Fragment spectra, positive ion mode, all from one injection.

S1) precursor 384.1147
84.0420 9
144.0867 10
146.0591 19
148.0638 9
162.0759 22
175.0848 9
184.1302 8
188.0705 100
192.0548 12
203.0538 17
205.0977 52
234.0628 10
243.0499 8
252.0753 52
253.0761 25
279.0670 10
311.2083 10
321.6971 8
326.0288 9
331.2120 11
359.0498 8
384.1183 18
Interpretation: Tentatively S-N6-succinyladenosine, O=C(O)CC(Nc1ncnc2c1ncn2C1OC(CO)C(O)C1O)C(=O)O (C14H17N5O8, [M+H]+). Retention time: 84 s.
Fragment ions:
384.1183: C14H18N5O8+ (precursor)
243.0499: C10H11O7+ loss of C4H7N5O
234.0628: C9H8N5O3+ loss of C5H10O5
205.0977: C11H13N2O2+ loss of C3H5N3O6
203.0538: C6H9N3O5+•
188.0705: C11H10NO2+ loss of C3H8N4O6
162.0759: C6H12NO4+
146.0591: C9H8NO+
Candidates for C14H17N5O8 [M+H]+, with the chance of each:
S-N6-succinyladenosine, O=C(O)CC(Nc1ncnc2c1ncn2C1OC(CO)C(O)C1O)C(=O)O: 52%
none of these: 48%

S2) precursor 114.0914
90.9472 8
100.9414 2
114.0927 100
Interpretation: Ion formula probably C6H12NO+. Retention time: 86 s.

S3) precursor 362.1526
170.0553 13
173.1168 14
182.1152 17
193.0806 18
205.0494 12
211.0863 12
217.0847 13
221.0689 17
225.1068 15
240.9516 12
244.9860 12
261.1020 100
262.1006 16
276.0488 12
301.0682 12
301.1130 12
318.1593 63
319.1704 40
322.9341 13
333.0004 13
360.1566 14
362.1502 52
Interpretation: Fragments with one fitting formula: 170.0553 C6H8N3O3+. Retention time: 123 s.

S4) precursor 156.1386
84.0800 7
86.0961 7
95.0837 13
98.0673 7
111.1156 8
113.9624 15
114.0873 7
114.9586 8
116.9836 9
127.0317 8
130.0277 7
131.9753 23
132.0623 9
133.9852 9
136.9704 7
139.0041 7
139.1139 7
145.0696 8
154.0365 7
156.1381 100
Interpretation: Ion C9H18NO+, likely [M+H]+ of C9H17NO; structure open. Retention time: 129 s.

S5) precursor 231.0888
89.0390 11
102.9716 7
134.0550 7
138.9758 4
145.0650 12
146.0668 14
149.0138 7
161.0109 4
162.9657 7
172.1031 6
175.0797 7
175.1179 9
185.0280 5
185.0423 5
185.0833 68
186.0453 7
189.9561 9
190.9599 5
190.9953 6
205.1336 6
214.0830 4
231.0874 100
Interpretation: Ion formula probably C11H11N4O2+. A better scan would help confirm this. Retention time: 146 s.

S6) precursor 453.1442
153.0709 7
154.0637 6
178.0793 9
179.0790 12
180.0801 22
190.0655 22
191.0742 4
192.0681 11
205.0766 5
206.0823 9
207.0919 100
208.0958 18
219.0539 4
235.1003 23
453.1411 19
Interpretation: Ion C22H22ClN6O3+, likely [M+H]+ of C22H21ClN6O3; structure open. Retention time: 225 s.
Fragment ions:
453.1411: C22H22ClN6O3+ (precursor)
235.1003: C13H16ClN2+
207.0919: C14H11N2+
205.0766: C14H9N2+
192.0681: C13H8N2+•
190.0655: C14H8N+
180.0801: C13H10N+
179.0790: C7H9N5O+•
154.0637: C5H13ClNO2+
Candidates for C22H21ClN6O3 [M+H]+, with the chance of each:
CC(O)CCc1nc(Cl)c(C(=O)O)n1Cc1ccc(-c2ccccc2-c2nn[nH]n2)cc1 (in silico): 9%
CCCC(O)c1nc(Cl)c(C(=O)O)n1Cc1ccc(-c2ccccc2-c2nn[nH]n2)cc1 (in silico): 3%
none of these: 88%

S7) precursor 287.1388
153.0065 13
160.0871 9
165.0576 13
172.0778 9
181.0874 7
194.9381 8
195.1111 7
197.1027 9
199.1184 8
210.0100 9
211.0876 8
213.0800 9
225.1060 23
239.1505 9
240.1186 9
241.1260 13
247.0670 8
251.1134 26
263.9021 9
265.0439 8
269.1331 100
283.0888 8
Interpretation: Ion formula probably C16H19N2O3+. Some main peaks are unassigned, so the spectrum may be mixed. Retention time: 236 s.

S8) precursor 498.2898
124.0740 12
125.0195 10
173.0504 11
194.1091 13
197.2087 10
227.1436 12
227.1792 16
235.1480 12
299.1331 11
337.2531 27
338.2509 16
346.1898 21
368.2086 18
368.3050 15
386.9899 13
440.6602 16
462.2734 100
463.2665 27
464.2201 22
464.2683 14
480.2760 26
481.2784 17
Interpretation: Ion formula probably C26H44NO6S+. Retention time: 258 s.

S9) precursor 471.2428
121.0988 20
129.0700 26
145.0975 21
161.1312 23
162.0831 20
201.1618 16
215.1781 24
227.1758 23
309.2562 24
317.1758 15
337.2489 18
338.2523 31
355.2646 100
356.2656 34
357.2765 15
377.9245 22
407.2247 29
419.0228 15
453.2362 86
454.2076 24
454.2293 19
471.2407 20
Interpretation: Ion formula probably C24H39O7S+. A better scan would help confirm this. Retention time: 280 s.

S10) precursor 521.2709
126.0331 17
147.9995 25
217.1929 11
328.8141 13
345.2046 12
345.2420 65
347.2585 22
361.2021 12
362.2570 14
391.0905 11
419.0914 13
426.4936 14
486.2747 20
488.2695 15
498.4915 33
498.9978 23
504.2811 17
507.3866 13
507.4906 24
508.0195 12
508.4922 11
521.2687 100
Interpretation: Ion formula probably C26H42NaO9+. A better scan would help confirm this. Some main peaks are unassigned, so the spectrum may be mixed. Retention time: 302 s.

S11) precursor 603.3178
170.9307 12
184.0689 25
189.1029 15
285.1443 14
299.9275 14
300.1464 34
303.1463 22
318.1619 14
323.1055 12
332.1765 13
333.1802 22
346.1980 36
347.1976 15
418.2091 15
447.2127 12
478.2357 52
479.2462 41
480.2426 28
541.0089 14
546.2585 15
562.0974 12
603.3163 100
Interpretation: Ion formula probably C34H43N4O6+. Retention time: 303 s.
Fragment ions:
603.3163: C34H43N4O6+ (precursor)
546.2585: C31H36N3O6+ loss of C3H7N
479.2462: C32H33NO3+•
478.2357: C32H32NO3+ loss of C2H11N3O3
418.2091: C22H30N2O6+•
347.1976: C22H25N3O+•
346.1980: C15H28N3O6+
333.1802: C18H25N2O4+
323.1055: C23H15O2+
318.1619: C22H22O2+•
303.1463: C17H21NO4+•
300.1464: C17H20N2O3+•
285.1443: C13H21N2O5+
189.1029: C11H13N2O+

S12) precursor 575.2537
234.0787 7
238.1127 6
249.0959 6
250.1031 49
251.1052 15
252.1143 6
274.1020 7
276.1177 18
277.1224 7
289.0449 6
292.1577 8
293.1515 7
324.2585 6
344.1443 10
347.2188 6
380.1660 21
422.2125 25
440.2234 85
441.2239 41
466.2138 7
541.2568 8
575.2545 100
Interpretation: Ion C33H36FN2O6+, likely [M+H]+ of C33H35FN2O6; structure open. Class: Pyrroles. Retention time: 305 s.
Fragment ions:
575.2545: C33H36FN2O6+ (precursor)
440.2234: C26H31FNO4+ loss of C7H5NO2
380.1660: C23H23FNO3+ loss of C10H13NO3
344.1443: C23H19FNO+
293.1515: C12H22FN2O5+
276.1177: C19H15FN+
274.1020: C19H13FN+
250.1031: C17H13FN+
Candidates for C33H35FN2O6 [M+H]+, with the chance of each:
ortho-Hydroxyatorvastatin, CC(C)c1c(C(=O)Nc2ccccc2O)c(-c2ccccc2)c(-c2ccc(F)cc2)n1CCC(O)CC(O)CC(=O)O: 30%
para-Hydroxyatorvastatin, CC(C)c1c(C(=O)Nc2ccc(O)cc2)c(-c2ccccc2)c(-c2ccc(F)cc2)n1CCC(O)CC(O)CC(=O)O: 25%
CC(C)c1c(C(=O)Nc2cccc(O)c2)c(-c2ccccc2)c(-c2ccc(F)cc2)n1CCC(O)CC(O)CC(=O)O: 8%
none of these: 37%

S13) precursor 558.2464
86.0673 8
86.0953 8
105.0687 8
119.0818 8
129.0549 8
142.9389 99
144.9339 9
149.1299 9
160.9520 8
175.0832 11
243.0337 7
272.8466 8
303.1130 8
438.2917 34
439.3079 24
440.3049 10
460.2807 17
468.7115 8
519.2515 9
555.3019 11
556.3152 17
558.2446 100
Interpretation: Fragments with one fitting formula: 129.0549 C6H9O3+, 119.0818 C4H11N2O2+. Retention time: 323 s.

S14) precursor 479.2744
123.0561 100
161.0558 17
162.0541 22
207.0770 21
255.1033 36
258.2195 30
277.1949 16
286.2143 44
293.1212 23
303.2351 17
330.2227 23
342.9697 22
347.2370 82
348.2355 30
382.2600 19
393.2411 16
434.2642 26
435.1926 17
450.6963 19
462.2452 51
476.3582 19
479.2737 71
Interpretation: Ion formula probably C25H39N2O7+. A better scan would help confirm this. Retention time: 329 s.

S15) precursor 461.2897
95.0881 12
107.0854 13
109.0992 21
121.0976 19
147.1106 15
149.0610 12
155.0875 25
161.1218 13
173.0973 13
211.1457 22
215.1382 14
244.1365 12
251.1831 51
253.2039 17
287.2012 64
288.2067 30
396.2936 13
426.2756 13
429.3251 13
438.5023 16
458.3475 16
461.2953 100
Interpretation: Fragments with one fitting formula: 121.0976 C4H13N2O2+, 107.0854 C8H11+. Retention time: 374 s.

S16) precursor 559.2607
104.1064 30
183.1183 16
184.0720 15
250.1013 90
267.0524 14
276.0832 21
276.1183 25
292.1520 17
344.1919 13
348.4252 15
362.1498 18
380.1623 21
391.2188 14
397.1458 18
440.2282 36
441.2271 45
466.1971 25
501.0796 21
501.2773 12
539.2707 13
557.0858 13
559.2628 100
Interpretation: Ion C33H36FN2O5+, likely [M+H]+ of C33H35FN2O5; structure open. Retention time: 384 s.

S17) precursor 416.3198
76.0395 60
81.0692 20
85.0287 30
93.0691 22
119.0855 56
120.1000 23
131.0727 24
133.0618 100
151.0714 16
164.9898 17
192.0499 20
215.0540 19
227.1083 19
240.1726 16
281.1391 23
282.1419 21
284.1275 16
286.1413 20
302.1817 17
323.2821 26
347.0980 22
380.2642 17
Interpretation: Fragments with one fitting formula: 119.0855 C9H11+, 85.0287 C4H5O2+, 81.0692 C6H9+, 76.0395 C2H6NO2+. Retention time: 404 s.

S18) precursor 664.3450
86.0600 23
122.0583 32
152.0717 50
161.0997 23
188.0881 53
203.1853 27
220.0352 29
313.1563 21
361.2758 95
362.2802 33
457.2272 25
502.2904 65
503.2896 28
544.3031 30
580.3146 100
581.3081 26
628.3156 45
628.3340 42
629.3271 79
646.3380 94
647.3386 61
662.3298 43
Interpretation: Ion formula probably C31H55NO12P+. A better scan would help confirm this. Retention time: 405 s.

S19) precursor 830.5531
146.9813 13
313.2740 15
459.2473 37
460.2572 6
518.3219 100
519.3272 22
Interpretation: Ion formula probably C42H82NNaO11P+. Retention time: 431 s.
Fragment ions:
459.2473: C21H41NaO7P+
313.2740: C19H37O3+
146.9813: C2H5NaO4P+

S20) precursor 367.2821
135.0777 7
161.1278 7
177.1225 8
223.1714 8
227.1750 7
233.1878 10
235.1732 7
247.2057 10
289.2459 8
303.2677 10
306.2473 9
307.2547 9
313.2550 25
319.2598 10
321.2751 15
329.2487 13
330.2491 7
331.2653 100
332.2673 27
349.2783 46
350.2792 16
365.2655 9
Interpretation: Mass differences fit CH2O2 to 321.2751. Retention time: 504 s.

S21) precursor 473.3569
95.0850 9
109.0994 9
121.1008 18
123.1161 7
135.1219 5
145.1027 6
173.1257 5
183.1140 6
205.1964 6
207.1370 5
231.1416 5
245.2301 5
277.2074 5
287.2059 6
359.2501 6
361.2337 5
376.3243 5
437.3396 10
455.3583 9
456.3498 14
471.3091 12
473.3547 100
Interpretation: Fragments with one fitting formula: 121.1008 C9H13+, 95.0850 C7H11+. Retention time: 508 s.

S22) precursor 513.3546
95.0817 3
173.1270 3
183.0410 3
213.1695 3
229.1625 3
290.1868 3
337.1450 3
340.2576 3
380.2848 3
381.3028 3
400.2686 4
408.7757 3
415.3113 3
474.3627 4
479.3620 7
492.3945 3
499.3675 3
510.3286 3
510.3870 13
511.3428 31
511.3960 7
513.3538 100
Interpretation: The ion is C30H50NaO5+. This ion alone may not settle the call. Retention time: 539 s.

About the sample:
Species: Homo sapiens
MS platform: maXis 4G
Preparation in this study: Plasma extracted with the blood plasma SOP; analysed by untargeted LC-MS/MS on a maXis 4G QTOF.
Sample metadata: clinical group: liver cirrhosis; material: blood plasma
Title: Nobel twin study blood plasma
Keywords: blood, serum, twins, NAFLD, Cirrhosis
